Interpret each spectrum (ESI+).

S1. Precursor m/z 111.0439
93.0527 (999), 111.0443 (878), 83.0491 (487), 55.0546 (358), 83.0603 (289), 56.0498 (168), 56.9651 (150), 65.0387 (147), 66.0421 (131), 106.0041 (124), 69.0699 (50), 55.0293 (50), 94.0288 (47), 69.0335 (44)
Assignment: Likely formula C6H6O2 ([M+H]+, ion C6H7O2+). Retention 178 s.

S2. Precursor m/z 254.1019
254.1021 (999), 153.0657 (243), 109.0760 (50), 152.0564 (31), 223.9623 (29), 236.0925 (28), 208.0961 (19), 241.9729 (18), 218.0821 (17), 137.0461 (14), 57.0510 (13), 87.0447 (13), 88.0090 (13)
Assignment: Best ion formula, uncertain: C12H16NO5+. This scan alone may not settle the call. Retention 179 s.

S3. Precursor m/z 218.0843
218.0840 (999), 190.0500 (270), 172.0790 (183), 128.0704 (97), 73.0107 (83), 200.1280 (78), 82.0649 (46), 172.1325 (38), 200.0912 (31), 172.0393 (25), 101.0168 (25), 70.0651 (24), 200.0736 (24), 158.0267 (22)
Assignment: Likely formula C9H15NO3S ([M+H]+, ion C9H16NO3S+). Retention 189 s.

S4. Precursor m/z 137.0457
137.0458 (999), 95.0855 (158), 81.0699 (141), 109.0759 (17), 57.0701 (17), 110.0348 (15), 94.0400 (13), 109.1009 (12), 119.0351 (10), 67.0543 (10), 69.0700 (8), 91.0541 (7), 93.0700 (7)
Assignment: Likely formula C5H4N4O ([M+H]+, ion C5H5N4O+). Retention 199 s.

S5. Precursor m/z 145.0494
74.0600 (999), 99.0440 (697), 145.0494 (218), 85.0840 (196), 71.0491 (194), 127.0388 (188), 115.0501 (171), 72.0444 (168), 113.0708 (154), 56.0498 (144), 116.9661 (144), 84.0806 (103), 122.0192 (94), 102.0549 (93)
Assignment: Precursor loses H2O to 127.0388, CH2O2 to 99.0440, C2H2O3 to 71.0491. Fragments with one fitting formula: 127.0388 C6H7O3+, 115.0501 C4H7N2O2+, 99.0440 C5H7O2+, 72.0444 C3H6NO+, 71.0491 C4H7O+. No formula scored well. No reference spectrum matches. Retention 186 s.

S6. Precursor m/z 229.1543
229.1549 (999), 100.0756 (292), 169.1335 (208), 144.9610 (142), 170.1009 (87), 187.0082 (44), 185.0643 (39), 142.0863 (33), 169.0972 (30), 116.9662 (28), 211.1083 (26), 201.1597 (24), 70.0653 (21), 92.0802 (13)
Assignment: Best ion formula, uncertain: C11H21N2O3+. This scan alone may not settle the call. (p = 0.89). Retention 181 s.
Chance of each structure: 7% Tmap, CC(C(=O)N1CCCC1C(=O)[O-])[N+](C)(C)C as [M]+; 5% C[N+](C)(C)CC(=O)N1CCCC1CC(=O)O as [M]+ (in silico); 88% not listed
Peaks: 70.0653 C4H8N+; 100.0756 C5H10NO+; 142.0863 C7H12NO2+; 169.0972 C8H13N2O2+; 169.1335 C9H17N2O+; 201.1597 C10H21N2O2+; 229.1549 C11H21N2O3+ (precursor)

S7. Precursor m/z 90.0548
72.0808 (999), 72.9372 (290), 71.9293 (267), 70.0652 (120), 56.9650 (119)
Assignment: Best ion formula, uncertain: C3H8NO2+. Some main peaks are unassigned, so the spectrum may be mixed. Retention 179 s.

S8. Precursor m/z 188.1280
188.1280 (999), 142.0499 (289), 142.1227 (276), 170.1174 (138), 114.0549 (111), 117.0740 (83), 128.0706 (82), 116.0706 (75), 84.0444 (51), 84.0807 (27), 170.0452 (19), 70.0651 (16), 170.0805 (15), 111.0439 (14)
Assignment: Likely formula C9H17NO3 ([M+H]+, ion C9H18NO3+). (p = 0.96). Retention 184 s.
Chance of each structure for C9H17NO3 [M+H]+: 32% 1-(2-hydroxybutyl)pyrrolidine-2-carboxylic acid, CCC(O)CN1CCCC1C(=O)O; 23% 1-(3-hydroxybutan-2-yl)pyrrolidine-2-carboxylic acid, CC(O)C(C)N1CCCC1C(=O)O; 5% 1-(3-hydroxybutyl)pyrrolidine-2-carboxylic acid, CC(O)CCN1CCCC1C(=O)O; 4% 1-(3-hydroxy-2-methylpropyl)pyrrolidine-2-carboxylic acid, CC(CO)CN1CCCC1C(=O)O; 36% not listed
Peaks: 70.0651 C4H8N+; 84.0444 C4H6NO+; 84.0807 C5H10N+; 111.0439 C6H7O2+; 114.0549 C5H8NO2+; 116.0706 C5H10NO2+; 128.0706 C6H10NO2+; 142.1227 C8H16NO+; 170.1174 C9H16NO2+; 188.1280 C9H18NO3+ (precursor)

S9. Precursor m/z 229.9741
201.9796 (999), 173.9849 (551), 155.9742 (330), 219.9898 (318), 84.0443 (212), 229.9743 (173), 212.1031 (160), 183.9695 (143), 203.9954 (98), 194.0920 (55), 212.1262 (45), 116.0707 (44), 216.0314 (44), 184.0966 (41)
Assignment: Reads as inorganic or metal-containing ion. (p = 0.80). Retention 189 s.

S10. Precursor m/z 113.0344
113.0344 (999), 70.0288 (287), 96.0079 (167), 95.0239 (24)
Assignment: Likely Uracil, O=c1cc[nH]c(=O)[nH]1 (C4H4N2O2, [M+H]+). (p = 0.80). Retention 179 s.
Chance of each structure for C4H4N2O2 [M+H]+: 80% Uracil, O=c1cc[nH]c(=O)[nH]1; 20% not listed
Peaks: 70.0288 C3H4NO+; 95.0239 C4H3N2O+; 96.0079 C4H2NO2+; 113.0344 C4H5N2O2+ (precursor)

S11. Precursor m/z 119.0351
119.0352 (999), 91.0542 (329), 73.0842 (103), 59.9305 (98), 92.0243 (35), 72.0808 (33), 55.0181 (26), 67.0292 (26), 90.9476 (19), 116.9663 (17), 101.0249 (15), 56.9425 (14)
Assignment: Composition C5H3N4+; not identified further. Another ion of the same compound would help confirm this. Retention 180 s.

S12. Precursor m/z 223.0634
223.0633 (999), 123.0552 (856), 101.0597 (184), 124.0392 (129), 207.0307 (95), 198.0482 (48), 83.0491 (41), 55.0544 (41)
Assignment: Reads as siloxane background ion. This scan alone may not settle the call. (p = 0.93). Retention 195 s.

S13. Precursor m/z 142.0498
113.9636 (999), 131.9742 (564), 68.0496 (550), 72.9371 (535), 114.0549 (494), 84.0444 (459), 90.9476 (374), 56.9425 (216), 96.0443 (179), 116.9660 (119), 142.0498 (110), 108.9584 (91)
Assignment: Composition C6H8NO3+; not identified further. Another ion of the same compound would help confirm this. Some main peaks are unassigned, so the spectrum may be mixed. Retention 181 s.

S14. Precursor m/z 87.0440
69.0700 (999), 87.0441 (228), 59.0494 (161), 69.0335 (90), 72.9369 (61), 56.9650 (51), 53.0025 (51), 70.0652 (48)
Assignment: Composition C4H7O2+; not identified further. This scan alone may not settle the call. Retention 196 s.

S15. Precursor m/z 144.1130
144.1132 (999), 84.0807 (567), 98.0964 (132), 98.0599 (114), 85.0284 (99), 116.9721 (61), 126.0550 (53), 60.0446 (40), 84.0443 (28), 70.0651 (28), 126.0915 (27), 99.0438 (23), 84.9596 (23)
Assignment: Likely formula C6H13N3O ([M+H]+, ion C6H14N3O+). (p = 0.70). Retention 194 s.
Peaks: 60.0446 C2H6NO+; 70.0651 C4H8N+; 84.0443 C4H6NO+; 84.0807 C5H10N+; 98.0599 C5H8NO+; 144.1132 C6H14N3O+ (precursor)

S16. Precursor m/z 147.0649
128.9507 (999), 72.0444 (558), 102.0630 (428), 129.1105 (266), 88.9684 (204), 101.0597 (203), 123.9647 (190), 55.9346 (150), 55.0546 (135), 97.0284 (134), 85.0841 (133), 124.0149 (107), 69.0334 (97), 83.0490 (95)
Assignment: Likely formula C6H10O4 ([M+H]+, ion C6H11O4+). Some main peaks are unassigned, so the spectrum may be mixed. Retention 188 s.

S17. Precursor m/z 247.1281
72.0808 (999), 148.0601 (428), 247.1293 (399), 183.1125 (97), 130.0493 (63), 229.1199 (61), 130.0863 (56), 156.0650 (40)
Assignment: Likely Val-Glu, CC(C)C(N)C(=O)NC(CCC(=O)O)C(=O)O or a close isomer (C10H18N2O5, [M+H]+). (p = 0.81). Retention 177 s.
Chance of each structure for C10H18N2O5 [M+H]+: 81% Val-Glu, CC(C)C(N)C(=O)NC(CCC(=O)O)C(=O)O; 19% not listed
Peaks: 72.0808 C4H10N+; 130.0493 C5H8NO3+; 130.0863 C6H12NO2+; 148.0601 C5H10NO4+; 156.0650 C7H10NO3+; 183.1125 C9H15N2O2+; 247.1293 C10H19N2O5+ (precursor)

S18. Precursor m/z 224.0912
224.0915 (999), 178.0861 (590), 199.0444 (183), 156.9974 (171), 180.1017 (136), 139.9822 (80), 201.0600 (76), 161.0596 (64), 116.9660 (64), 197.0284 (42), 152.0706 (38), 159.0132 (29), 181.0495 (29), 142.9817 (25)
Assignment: Likely formula C11H13NO4 ([M+H]+, ion C11H14NO4+). (p = 0.87). Retention 180 s.
Chance of each structure for C11H13NO4 [M+H]+: 18% CC1(C(=O)O)NCCc2cc(O)c(O)cc21; 7% CC1NC(C(=O)O)Cc2cc(O)c(O)cc21; 4% 1-ethyl-5,6-dihydroxy-2,3-dihydroindole-2-carboxylic acid, CCN1c2cc(O)c(O)cc2CC1C(=O)O; 71% not listed
Peaks: 152.0706 C8H10NO2+; 161.0596 C10H9O2+; 178.0861 C10H12NO2+; 180.1017 C10H14NO2+; 181.0495 C9H9O4+; 224.0915 C11H14NO4+ (precursor)

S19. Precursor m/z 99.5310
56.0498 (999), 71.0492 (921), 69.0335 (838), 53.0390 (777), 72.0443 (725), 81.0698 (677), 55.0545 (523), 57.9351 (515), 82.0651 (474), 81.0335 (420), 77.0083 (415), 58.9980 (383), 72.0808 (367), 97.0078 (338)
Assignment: No formula scored well. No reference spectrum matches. Retention 187 s.

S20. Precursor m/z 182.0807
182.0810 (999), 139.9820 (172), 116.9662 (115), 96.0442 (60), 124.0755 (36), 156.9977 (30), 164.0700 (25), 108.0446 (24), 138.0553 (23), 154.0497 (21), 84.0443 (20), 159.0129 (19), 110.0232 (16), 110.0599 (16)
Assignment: Best ion formula, uncertain: C9H12NO3+. Retention 179 s.

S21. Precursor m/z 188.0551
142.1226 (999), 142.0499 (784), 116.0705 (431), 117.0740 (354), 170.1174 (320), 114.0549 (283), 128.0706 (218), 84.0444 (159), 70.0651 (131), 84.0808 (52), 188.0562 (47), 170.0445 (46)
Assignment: Composition C7H10NO5+; not identified further. (p = 0.94). Retention 181 s.
Peaks: 70.0651 C4H8N+; 84.0444 C4H6NO+; 114.0549 C5H8NO2+; 116.0705 C5H10NO2+; 142.0499 C6H8NO3+; 170.0445 C7H8NO4+; 188.0562 C7H10NO5+ (precursor)

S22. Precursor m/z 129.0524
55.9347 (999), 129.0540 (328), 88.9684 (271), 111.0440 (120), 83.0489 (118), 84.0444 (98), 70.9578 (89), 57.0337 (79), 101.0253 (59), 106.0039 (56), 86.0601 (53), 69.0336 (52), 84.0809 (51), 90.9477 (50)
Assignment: Best ion formula, uncertain: C4H10NaO3+. Another ion of the same compound would help confirm this. Retention 182 s.

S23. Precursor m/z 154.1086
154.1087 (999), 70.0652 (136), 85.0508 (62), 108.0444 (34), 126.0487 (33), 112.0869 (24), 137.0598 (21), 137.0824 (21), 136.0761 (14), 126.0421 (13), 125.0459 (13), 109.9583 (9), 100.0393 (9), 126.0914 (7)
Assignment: Likely formula C6H11N5 ([M+H]+, ion C6H12N5+). (p = 0.86). Retention 181 s.
Peaks: 70.0652 C4H8N+; 112.0869 C5H10N3+; 137.0824 C6H9N4+; 154.1087 C6H12N5+ (precursor)

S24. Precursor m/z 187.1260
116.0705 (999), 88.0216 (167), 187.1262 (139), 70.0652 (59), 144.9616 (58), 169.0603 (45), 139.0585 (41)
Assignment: Best ion formula, uncertain: C9H19N2S+. This scan alone may not settle the call. Some main peaks are unassigned, so the spectrum may be mixed. Retention 194 s.

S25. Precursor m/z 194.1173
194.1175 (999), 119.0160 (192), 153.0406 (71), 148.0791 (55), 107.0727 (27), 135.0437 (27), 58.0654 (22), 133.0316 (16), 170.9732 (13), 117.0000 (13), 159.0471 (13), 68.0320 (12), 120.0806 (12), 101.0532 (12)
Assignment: Likely formula C11H15NO2 ([M+H]+, ion C11H16NO2+). Retention 184 s.

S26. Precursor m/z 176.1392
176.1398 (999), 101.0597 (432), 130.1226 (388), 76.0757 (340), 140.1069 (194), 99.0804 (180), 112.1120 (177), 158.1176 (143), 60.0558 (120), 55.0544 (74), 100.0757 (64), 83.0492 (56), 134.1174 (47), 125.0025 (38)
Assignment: Likely formula C7H17N3O2 ([M+H]+, ion C7H18N3O2+). (p = 0.86). Retention 186 s.
Peaks: 55.0544 C4H7+; 76.0757 C3H10NO+; 83.0492 C5H7O+; 99.0804 C6H11O+; 100.0757 C5H10NO+; 101.0597 C5H9O2+; 134.1174 C6H16NO2+; 176.1398 C7H18N3O2+ (precursor)

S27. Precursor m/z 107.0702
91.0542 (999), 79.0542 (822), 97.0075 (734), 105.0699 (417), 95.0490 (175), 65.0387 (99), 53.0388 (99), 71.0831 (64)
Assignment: Likely formula C4H10O3 ([M+H]+, ion C4H11O3+). Some main peaks are unassigned, so the spectrum may be mixed. Retention 184 s.

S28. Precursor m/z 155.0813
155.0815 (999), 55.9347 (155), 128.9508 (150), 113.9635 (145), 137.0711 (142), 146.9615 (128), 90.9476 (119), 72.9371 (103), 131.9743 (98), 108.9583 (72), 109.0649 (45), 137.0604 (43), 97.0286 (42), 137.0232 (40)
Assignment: Composition C7H11N2O2+; not identified further. Retention 190 s.

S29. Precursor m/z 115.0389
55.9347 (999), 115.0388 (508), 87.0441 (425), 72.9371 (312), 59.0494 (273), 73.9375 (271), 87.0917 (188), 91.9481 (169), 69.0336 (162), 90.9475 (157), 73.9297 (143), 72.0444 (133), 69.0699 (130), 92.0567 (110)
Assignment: Composition C5H7O3+; not identified further. This scan alone may not settle the call. Some main peaks are unassigned, so the spectrum may be mixed. Retention 192 s.

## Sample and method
Sample origin: Homo sapiens
Method: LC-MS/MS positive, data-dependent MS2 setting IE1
Material: stool
Treatment: vegan diet
Extract: lyophilized
Data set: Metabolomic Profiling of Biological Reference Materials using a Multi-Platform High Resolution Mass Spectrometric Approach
